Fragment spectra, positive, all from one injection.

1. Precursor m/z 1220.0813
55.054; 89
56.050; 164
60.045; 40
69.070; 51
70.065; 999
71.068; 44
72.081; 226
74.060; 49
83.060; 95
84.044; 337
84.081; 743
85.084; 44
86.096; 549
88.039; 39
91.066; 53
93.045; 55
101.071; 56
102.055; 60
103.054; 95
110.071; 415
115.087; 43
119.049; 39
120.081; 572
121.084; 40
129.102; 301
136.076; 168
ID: Fragments with one fitting formula: 136.076 C8H10NO+, 129.102 C6H13N2O+, 120.081 C8H10N+, 110.071 C5H8N3+, 103.054 C8H7+, 102.055 C4H8NO2+, 101.071 C4H9N2O+, 93.045 C5H5N2+, 86.096 C5H12N+, 84.081 C5H10N+, 84.044 C4H6NO+, 83.060 C4H7N2+, 72.081 C4H10N+, 70.065 C4H8N+, 69.070 C5H9+, 56.050 C3H6N+, 55.054 C4H7+. Possible markers: 136.076 (tyrosine immonium), 120.081 (phenylalanine immonium), 110.071 (histidine immonium). RT = 4.8 min

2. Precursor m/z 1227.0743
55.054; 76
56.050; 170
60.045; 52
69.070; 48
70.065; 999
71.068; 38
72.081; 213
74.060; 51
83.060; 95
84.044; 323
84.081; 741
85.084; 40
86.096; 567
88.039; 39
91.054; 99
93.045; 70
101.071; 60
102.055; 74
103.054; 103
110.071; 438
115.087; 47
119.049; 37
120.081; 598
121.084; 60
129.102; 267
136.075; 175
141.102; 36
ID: Fragments with one fitting formula: 136.075 C8H10NO+, 129.102 C6H13N2O+, 120.081 C8H10N+, 110.071 C5H8N3+, 103.054 C8H7+, 102.055 C4H8NO2+, 101.071 C4H9N2O+, 93.045 C5H5N2+, 91.054 C7H7+, 86.096 C5H12N+, 84.081 C5H10N+, 84.044 C4H6NO+, 83.060 C4H7N2+, 74.060 C3H8NO+, 72.081 C4H10N+, 70.065 C4H8N+, 60.045 C2H6NO+, 56.050 C3H6N+, 55.054 C4H7+. Possible markers: 136.075 (tyrosine immonium), 120.081 (phenylalanine immonium), 110.071 (histidine immonium). RT = 4.9 min

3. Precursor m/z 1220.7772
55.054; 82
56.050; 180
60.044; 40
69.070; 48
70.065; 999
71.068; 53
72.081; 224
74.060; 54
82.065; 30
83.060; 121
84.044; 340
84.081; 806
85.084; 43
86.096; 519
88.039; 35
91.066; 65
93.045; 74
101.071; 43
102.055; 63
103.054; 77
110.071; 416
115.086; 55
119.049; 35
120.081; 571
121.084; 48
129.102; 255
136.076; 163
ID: Fragments with one fitting formula: 136.076 C8H10NO+, 129.102 C6H13N2O+, 120.081 C8H10N+, 115.086 C5H11N2O+, 110.071 C5H8N3+, 103.054 C8H7+, 102.055 C4H8NO2+, 93.045 C5H5N2+, 86.096 C5H12N+, 84.081 C5H10N+, 84.044 C4H6NO+, 83.060 C4H7N2+, 74.060 C3H8NO+, 72.081 C4H10N+, 70.065 C4H8N+, 56.050 C3H6N+, 55.054 C4H7+. Possible markers: 136.076 (tyrosine immonium), 120.081 (phenylalanine immonium), 110.071 (histidine immonium). RT = 4.9 min

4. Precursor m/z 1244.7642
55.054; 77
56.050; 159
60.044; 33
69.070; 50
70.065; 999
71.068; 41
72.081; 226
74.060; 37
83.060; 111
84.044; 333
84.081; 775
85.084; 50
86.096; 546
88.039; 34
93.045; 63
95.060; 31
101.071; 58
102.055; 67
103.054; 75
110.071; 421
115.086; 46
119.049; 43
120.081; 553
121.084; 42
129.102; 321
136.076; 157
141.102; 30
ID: Fragments with one fitting formula: 136.076 C8H10NO+, 129.102 C6H13N2O+, 120.081 C8H10N+, 110.071 C5H8N3+, 103.054 C8H7+, 102.055 C4H8NO2+, 101.071 C4H9N2O+, 93.045 C5H5N2+, 86.096 C5H12N+, 84.081 C5H10N+, 84.044 C4H6NO+, 83.060 C4H7N2+, 72.081 C4H10N+, 70.065 C4H8N+, 56.050 C3H6N+, 55.054 C4H7+. Possible markers: 136.076 (tyrosine immonium), 120.081 (phenylalanine immonium), 110.071 (histidine immonium). RT = 4.9 min

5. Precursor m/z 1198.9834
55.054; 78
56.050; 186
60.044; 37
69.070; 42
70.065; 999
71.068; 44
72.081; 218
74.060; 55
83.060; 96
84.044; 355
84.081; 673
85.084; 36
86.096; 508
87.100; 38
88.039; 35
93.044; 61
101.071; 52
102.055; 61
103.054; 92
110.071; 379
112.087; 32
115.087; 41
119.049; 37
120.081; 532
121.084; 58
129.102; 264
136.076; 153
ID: Fragments with one fitting formula: 136.076 C8H10NO+, 129.102 C6H13N2O+, 120.081 C8H10N+, 110.071 C5H8N3+, 103.054 C8H7+, 102.055 C4H8NO2+, 101.071 C4H9N2O+, 93.044 C5H5N2+, 86.096 C5H12N+, 84.081 C5H10N+, 84.044 C4H6NO+, 83.060 C4H7N2+, 74.060 C3H8NO+, 72.081 C4H10N+, 70.065 C4H8N+, 56.050 C3H6N+, 55.054 C4H7+. Possible markers: 136.076 (tyrosine immonium), 120.081 (phenylalanine immonium), 110.071 (histidine immonium). RT = 4.9 min

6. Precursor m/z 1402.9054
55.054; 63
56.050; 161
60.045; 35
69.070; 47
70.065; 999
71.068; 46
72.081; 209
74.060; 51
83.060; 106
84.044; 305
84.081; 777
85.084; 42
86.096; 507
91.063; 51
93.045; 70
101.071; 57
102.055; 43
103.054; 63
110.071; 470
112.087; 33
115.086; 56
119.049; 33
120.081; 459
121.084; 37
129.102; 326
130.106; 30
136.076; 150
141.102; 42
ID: Fragments with one fitting formula: 136.076 C8H10NO+, 129.102 C6H13N2O+, 120.081 C8H10N+, 115.086 C5H11N2O+, 110.071 C5H8N3+, 103.054 C8H7+, 101.071 C4H9N2O+, 93.045 C5H5N2+, 86.096 C5H12N+, 84.081 C5H10N+, 84.044 C4H6NO+, 83.060 C4H7N2+, 74.060 C3H8NO+, 72.081 C4H10N+, 70.065 C4H8N+, 56.050 C3H6N+, 55.054 C4H7+. Possible markers: 120.081 (phenylalanine immonium), 110.071 (histidine immonium), 86.096 (leucine or isoleucine immonium). RT = 4.9 min

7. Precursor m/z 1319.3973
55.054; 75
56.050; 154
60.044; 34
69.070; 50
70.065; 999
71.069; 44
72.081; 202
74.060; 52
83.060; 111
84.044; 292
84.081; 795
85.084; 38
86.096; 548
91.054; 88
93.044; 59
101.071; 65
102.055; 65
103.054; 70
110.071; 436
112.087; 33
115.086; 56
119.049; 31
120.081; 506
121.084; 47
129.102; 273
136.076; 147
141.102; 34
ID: Fragments with one fitting formula: 136.076 C8H10NO+, 129.102 C6H13N2O+, 120.081 C8H10N+, 115.086 C5H11N2O+, 110.071 C5H8N3+, 103.054 C8H7+, 102.055 C4H8NO2+, 101.071 C4H9N2O+, 93.044 C5H5N2+, 91.054 C7H7+, 86.096 C5H12N+, 84.081 C5H10N+, 84.044 C4H6NO+, 83.060 C4H7N2+, 74.060 C3H8NO+, 72.081 C4H10N+, 70.065 C4H8N+, 56.050 C3H6N+, 55.054 C4H7+. Possible markers: 120.081 (phenylalanine immonium), 110.071 (histidine immonium), 86.096 (leucine or isoleucine immonium). RT = 4.9 min

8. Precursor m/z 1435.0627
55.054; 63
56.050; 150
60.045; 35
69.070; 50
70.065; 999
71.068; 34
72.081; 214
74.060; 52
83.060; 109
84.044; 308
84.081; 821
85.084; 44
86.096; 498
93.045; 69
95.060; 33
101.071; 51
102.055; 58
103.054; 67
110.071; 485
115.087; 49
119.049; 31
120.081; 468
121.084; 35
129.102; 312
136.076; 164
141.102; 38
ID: Fragments with one fitting formula: 136.076 C8H10NO+, 129.102 C6H13N2O+, 120.081 C8H10N+, 110.071 C5H8N3+, 103.054 C8H7+, 102.055 C4H8NO2+, 101.071 C4H9N2O+, 93.045 C5H5N2+, 86.096 C5H12N+, 84.081 C5H10N+, 84.044 C4H6NO+, 83.060 C4H7N2+, 74.060 C3H8NO+, 72.081 C4H10N+, 70.065 C4H8N+, 69.070 C5H9+, 56.050 C3H6N+, 55.054 C4H7+. Possible markers: 136.076 (tyrosine immonium), 120.081 (phenylalanine immonium), 110.071 (histidine immonium). RT = 5.0 min

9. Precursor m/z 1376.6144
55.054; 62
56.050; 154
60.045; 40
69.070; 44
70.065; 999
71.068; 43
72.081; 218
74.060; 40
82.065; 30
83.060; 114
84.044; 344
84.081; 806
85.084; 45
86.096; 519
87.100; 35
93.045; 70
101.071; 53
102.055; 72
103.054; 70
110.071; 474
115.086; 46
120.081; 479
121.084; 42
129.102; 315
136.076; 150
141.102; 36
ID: Fragments with one fitting formula: 136.076 C8H10NO+, 129.102 C6H13N2O+, 120.081 C8H10N+, 110.071 C5H8N3+, 103.054 C8H7+, 102.055 C4H8NO2+, 101.071 C4H9N2O+, 93.045 C5H5N2+, 86.096 C5H12N+, 84.081 C5H10N+, 84.044 C4H6NO+, 83.060 C4H7N2+, 72.081 C4H10N+, 70.065 C4H8N+, 56.050 C3H6N+, 55.054 C4H7+. Possible markers: 120.081 (phenylalanine immonium), 110.071 (histidine immonium), 86.096 (leucine or isoleucine immonium). RT = 5.0 min

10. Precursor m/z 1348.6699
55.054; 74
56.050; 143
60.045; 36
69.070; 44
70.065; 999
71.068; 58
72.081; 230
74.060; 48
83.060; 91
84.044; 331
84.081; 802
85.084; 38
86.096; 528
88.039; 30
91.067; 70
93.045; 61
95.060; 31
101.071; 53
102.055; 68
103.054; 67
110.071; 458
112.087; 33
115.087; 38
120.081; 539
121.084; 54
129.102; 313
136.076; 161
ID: Fragments with one fitting formula: 136.076 C8H10NO+, 129.102 C6H13N2O+, 120.081 C8H10N+, 110.071 C5H8N3+, 103.054 C8H7+, 102.055 C4H8NO2+, 101.071 C4H9N2O+, 93.045 C5H5N2+, 86.096 C5H12N+, 84.081 C5H10N+, 84.044 C4H6NO+, 83.060 C4H7N2+, 72.081 C4H10N+, 70.065 C4H8N+, 56.050 C3H6N+, 55.054 C4H7+. Possible markers: 136.076 (tyrosine immonium), 120.081 (phenylalanine immonium), 110.071 (histidine immonium). RT = 5.0 min

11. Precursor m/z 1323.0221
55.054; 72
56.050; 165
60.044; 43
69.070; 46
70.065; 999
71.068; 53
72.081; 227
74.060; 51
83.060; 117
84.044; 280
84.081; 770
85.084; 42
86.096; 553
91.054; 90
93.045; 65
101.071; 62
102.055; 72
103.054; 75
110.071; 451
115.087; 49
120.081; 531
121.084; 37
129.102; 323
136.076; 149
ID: Fragments with one fitting formula: 136.076 C8H10NO+, 129.102 C6H13N2O+, 120.081 C8H10N+, 110.071 C5H8N3+, 103.054 C8H7+, 102.055 C4H8NO2+, 101.071 C4H9N2O+, 93.045 C5H5N2+, 91.054 C7H7+, 86.096 C5H12N+, 84.081 C5H10N+, 84.044 C4H6NO+, 83.060 C4H7N2+, 74.060 C3H8NO+, 72.081 C4H10N+, 70.065 C4H8N+, 56.050 C3H6N+, 55.054 C4H7+. Possible markers: 120.081 (phenylalanine immonium), 110.071 (histidine immonium), 86.096 (leucine or isoleucine immonium). RT = 5.0 min

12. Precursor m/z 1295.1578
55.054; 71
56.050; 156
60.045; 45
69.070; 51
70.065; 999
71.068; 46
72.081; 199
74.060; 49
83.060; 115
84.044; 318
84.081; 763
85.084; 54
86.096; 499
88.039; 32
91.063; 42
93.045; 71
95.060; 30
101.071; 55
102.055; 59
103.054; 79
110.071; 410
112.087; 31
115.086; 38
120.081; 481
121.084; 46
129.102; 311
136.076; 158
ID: Fragments with one fitting formula: 136.076 C8H10NO+, 129.102 C6H13N2O+, 120.081 C8H10N+, 110.071 C5H8N3+, 103.054 C8H7+, 102.055 C4H8NO2+, 101.071 C4H9N2O+, 93.045 C5H5N2+, 86.096 C5H12N+, 84.081 C5H10N+, 84.044 C4H6NO+, 83.060 C4H7N2+, 72.081 C4H10N+, 70.065 C4H8N+, 69.070 C5H9+, 56.050 C3H6N+, 55.054 C4H7+. Possible markers: 136.076 (tyrosine immonium), 120.081 (phenylalanine immonium), 110.071 (histidine immonium). RT = 5.0 min

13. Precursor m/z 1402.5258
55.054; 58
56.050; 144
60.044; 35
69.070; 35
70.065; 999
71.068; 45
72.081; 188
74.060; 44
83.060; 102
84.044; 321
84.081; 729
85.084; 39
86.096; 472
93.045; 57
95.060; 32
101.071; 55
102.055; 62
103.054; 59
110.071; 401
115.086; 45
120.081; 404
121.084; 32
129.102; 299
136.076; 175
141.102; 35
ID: Fragments with one fitting formula: 136.076 C8H10NO+, 129.102 C6H13N2O+, 120.081 C8H10N+, 110.071 C5H8N3+, 103.054 C8H7+, 102.055 C4H8NO2+, 101.071 C4H9N2O+, 93.045 C5H5N2+, 86.096 C5H12N+, 84.081 C5H10N+, 84.044 C4H6NO+, 83.060 C4H7N2+, 72.081 C4H10N+, 70.065 C4H8N+, 56.050 C3H6N+, 55.054 C4H7+. Possible markers: 136.076 (tyrosine immonium), 120.081 (phenylalanine immonium), 110.071 (histidine immonium). RT = 5.0 min

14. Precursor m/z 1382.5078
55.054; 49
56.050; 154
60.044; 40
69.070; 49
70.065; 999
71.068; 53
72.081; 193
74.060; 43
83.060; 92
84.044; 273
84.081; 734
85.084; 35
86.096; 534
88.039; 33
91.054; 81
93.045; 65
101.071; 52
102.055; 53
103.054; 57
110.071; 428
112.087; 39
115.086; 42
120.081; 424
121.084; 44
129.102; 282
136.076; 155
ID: Fragments with one fitting formula: 136.076 C8H10NO+, 129.102 C6H13N2O+, 120.081 C8H10N+, 110.071 C5H8N3+, 103.054 C8H7+, 102.055 C4H8NO2+, 101.071 C4H9N2O+, 93.045 C5H5N2+, 91.054 C7H7+, 86.096 C5H12N+, 84.081 C5H10N+, 84.044 C4H6NO+, 83.060 C4H7N2+, 72.081 C4H10N+, 70.065 C4H8N+, 56.050 C3H6N+. Possible markers: 136.076 (tyrosine immonium), 120.081 (phenylalanine immonium), 110.071 (histidine immonium). RT = 5.0 min

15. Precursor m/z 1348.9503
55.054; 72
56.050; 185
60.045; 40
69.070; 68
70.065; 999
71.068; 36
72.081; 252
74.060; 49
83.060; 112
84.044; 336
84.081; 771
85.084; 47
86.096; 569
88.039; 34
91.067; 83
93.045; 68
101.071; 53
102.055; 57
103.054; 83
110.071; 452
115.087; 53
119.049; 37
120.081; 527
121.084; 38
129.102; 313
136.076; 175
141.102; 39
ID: Fragments with one fitting formula: 136.076 C8H10NO+, 129.102 C6H13N2O+, 120.081 C8H10N+, 115.087 C5H11N2O+, 110.071 C5H8N3+, 103.054 C8H7+, 102.055 C4H8NO2+, 101.071 C4H9N2O+, 93.045 C5H5N2+, 86.096 C5H12N+, 84.081 C5H10N+, 84.044 C4H6NO+, 83.060 C4H7N2+, 72.081 C4H10N+, 70.065 C4H8N+, 69.070 C5H9+, 56.050 C3H6N+, 55.054 C4H7+. Possible markers: 136.076 (tyrosine immonium), 120.081 (phenylalanine immonium), 110.071 (histidine immonium). RT = 5.0 min

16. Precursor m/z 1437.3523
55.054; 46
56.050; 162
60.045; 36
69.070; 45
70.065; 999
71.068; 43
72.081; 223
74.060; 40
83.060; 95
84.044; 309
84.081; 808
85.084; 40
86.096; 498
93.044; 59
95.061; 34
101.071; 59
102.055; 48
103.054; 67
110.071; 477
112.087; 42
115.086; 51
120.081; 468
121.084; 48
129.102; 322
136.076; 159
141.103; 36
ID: Fragments with one fitting formula: 136.076 C8H10NO+, 129.102 C6H13N2O+, 120.081 C8H10N+, 115.086 C5H11N2O+, 110.071 C5H8N3+, 103.054 C8H7+, 101.071 C4H9N2O+, 93.044 C5H5N2+, 86.096 C5H12N+, 84.081 C5H10N+, 84.044 C4H6NO+, 83.060 C4H7N2+, 72.081 C4H10N+, 70.065 C4H8N+, 56.050 C3H6N+. Possible markers: 136.076 (tyrosine immonium), 120.081 (phenylalanine immonium), 110.071 (histidine immonium). RT = 5.0 min

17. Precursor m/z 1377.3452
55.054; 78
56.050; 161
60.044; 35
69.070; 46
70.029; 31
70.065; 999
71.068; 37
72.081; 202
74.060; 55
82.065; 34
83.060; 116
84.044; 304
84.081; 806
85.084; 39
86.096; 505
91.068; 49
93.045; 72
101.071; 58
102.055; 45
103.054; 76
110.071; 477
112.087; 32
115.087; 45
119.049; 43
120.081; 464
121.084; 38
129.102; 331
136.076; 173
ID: Fragments with one fitting formula: 136.076 C8H10NO+, 129.102 C6H13N2O+, 120.081 C8H10N+, 110.071 C5H8N3+, 103.054 C8H7+, 101.071 C4H9N2O+, 93.045 C5H5N2+, 86.096 C5H12N+, 84.081 C5H10N+, 84.044 C4H6NO+, 83.060 C4H7N2+, 74.060 C3H8NO+, 72.081 C4H10N+, 70.065 C4H8N+, 56.050 C3H6N+, 55.054 C4H7+. Possible markers: 136.076 (tyrosine immonium), 120.081 (phenylalanine immonium), 110.071 (histidine immonium). RT = 5.0 min

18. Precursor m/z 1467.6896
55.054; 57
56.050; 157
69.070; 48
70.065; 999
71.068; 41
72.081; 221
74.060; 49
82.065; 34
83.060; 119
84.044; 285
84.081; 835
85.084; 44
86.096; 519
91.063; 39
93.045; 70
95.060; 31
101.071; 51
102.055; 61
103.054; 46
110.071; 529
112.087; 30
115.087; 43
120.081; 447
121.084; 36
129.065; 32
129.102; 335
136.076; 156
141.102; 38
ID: Fragments with one fitting formula: 136.076 C8H10NO+, 129.102 C6H13N2O+, 120.081 C8H10N+, 110.071 C5H8N3+, 102.055 C4H8NO2+, 101.071 C4H9N2O+, 93.045 C5H5N2+, 86.096 C5H12N+, 84.081 C5H10N+, 84.044 C4H6NO+, 83.060 C4H7N2+, 72.081 C4H10N+, 70.065 C4H8N+, 56.050 C3H6N+, 55.054 C4H7+. Possible markers: 136.076 (tyrosine immonium), 120.081 (phenylalanine immonium), 110.071 (histidine immonium). RT = 5.0 min

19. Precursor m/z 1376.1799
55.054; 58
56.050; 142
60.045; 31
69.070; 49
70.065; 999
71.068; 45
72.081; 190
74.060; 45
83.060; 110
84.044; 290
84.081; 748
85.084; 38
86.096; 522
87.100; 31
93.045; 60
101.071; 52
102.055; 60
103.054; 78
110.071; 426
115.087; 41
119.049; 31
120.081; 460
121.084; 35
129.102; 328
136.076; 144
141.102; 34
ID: Fragments with one fitting formula: 136.076 C8H10NO+, 129.102 C6H13N2O+, 120.081 C8H10N+, 110.071 C5H8N3+, 103.054 C8H7+, 102.055 C4H8NO2+, 101.071 C4H9N2O+, 93.045 C5H5N2+, 86.096 C5H12N+, 84.081 C5H10N+, 84.044 C4H6NO+, 83.060 C4H7N2+, 72.081 C4H10N+, 70.065 C4H8N+, 56.050 C3H6N+, 55.054 C4H7+. Possible markers: 120.081 (phenylalanine immonium), 110.071 (histidine immonium), 86.096 (leucine or isoleucine immonium). RT = 5.0 min

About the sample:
Source: Mus musculus
Instrument: Q Exactive
Preparation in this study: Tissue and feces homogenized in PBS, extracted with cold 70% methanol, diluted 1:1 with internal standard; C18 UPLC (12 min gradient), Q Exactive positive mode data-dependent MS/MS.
Extract: 70% methanol
Genotype: Baat knockout
Material: blood serum
Project: BAAT knockout mouse metabolome
Tags: Mouse, bile acid, BAAT
